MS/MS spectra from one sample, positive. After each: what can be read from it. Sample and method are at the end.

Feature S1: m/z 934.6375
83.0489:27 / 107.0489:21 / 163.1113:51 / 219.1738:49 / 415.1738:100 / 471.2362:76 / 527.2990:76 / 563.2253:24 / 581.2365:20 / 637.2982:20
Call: Likely CC(C)(C)c1cc(CCC(=O)OCC(CO)(COC(=O)CCc2cc(C(C)(C)C)c(O)c(C(C)(C)C)c2)COC(=O)CCc2cc(C(C)(C)C)c(O)c(C(C)(C)C)c2)cc(C(C)(C)C)c1O (C56H84O10, [M+NH4]+). RT 577 s.
Structure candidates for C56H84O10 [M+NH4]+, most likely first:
- CC(C)(C)c1cc(CCC(=O)OCC(CO)(COC(=O)CCc2cc(C(C)(C)C)c(O)c(C(C)(C)C)c2)COC(=O)CCc2cc(C(C)(C)C)c(O)c(C(C)(C)C)c2)cc(C(C)(C)C)c1O: 0.75
- none of these: 0.25
Peaks:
- 637.2982 = C36H45O10+
- 581.2365 = C32H37O10+
- 527.2990 = C31H43O7+
- 471.2362 = C27H35O7+
- 415.1738 = C23H27O7+
- 219.1738 = C15H23O+
- 163.1113 = C11H15O+
- 107.0489 = C7H7O+ hydroxybenzyl
- 83.0489 = C5H7O+

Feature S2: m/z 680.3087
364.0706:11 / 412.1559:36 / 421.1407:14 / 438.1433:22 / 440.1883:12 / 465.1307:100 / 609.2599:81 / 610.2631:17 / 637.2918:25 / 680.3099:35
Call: Unassigned. RT 575 s.

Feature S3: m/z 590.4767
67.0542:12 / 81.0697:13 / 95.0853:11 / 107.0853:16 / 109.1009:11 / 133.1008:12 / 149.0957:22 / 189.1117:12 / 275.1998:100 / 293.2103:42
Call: Likely formula C36H60O5 ([M+NH4]+, ion C36H64NO5+). A better scan would help confirm this. RT 576 s.
Peaks:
- 293.2103 = C18H29O3+
- 275.1998 = C18H27O2+
- 189.1117 = C9H17O4+
- 149.0957 = C10H13O+
- 133.1008 = C10H13+
- 109.1009 = C8H13+
- 107.0853 = C8H11+
- 95.0853 = C7H11+
- 81.0697 = C6H9+
- 67.0542 = C5H7+

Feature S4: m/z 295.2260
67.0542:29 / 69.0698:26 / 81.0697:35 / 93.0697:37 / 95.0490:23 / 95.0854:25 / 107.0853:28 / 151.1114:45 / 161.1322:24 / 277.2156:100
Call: Tentatively the lipid FA 18:3;O (C18H30O3, [M+H]+). RT 577 s.
Peaks:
- 277.2156 = C18H29O2+ loss of H2O
- 161.1322 = C12H17+
- 151.1114 = C10H15O+
- 107.0853 = C8H11+
- 95.0854 = C7H11+
- 95.0490 = C6H7O+
- 93.0697 = C7H9+
- 81.0697 = C6H9+
- 69.0698 = C5H9+
- 67.0542 = C5H7+

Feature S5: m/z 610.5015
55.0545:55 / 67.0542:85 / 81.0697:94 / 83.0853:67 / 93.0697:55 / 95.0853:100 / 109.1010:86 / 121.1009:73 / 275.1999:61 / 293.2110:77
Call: Likely formula C36H64O6 ([M+NH4]+, ion C36H68NO6+). RT 575 s.
Peaks:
- 293.2110 = C18H29O3+
- 275.1999 = C18H27O2+
- 109.1010 = C8H13+
- 95.0853 = C7H11+
- 93.0697 = C7H9+
- 83.0853 = C6H11+
- 81.0697 = C6H9+
- 67.0542 = C5H7+
- 55.0545 = C4H7+

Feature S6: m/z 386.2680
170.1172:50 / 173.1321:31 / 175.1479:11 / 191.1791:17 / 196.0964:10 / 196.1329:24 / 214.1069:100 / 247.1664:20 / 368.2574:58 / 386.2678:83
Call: Likely formula C24H35NO3 ([M+H]+, ion C24H36NO3+). RT 576 s.
Peaks:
- 386.2678 = C24H36NO3+ precursor
- 368.2574 = C24H34NO2+ loss of H2O
- 196.1329 = C11H18NO2+
- 196.0964 = C10H14NO3+
- 191.1791 = C14H23+
- 175.1479 = C13H19+
- 173.1321 = C13H17+
- 170.1172 = C9H16NO2+

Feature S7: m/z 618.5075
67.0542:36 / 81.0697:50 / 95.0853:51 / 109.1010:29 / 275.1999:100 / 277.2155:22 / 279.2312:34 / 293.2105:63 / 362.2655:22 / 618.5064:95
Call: Ion formula probably C38H68NO5+. Another ion of the same compound would help confirm this. RT 577 s.
Peaks:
- 618.5064 = C38H68NO5+ precursor
- 293.2105 = C18H29O3+
- 279.2312 = C18H31O2+
- 277.2155 = C18H29O2+
- 275.1999 = C18H27O2+
- 109.1010 = C8H13+
- 95.0853 = C7H11+
- 81.0697 = C6H9+
- 67.0542 = C5H7+

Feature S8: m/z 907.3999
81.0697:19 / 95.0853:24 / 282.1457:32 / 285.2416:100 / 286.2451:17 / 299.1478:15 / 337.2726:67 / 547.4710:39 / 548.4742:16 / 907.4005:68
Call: Low-mass fragments fit 95.0853 C7H11+, 81.0697 C6H9+. RT 576 s.

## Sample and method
Sample origin: Alternaria
Mass spectrometer: Q Exactive
Extract: ethyl acetate
Method: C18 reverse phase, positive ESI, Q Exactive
Time: 3 weeks
Material: fungal culture extract
Study: Chemical and Genetic Fungal Diversity
Accession: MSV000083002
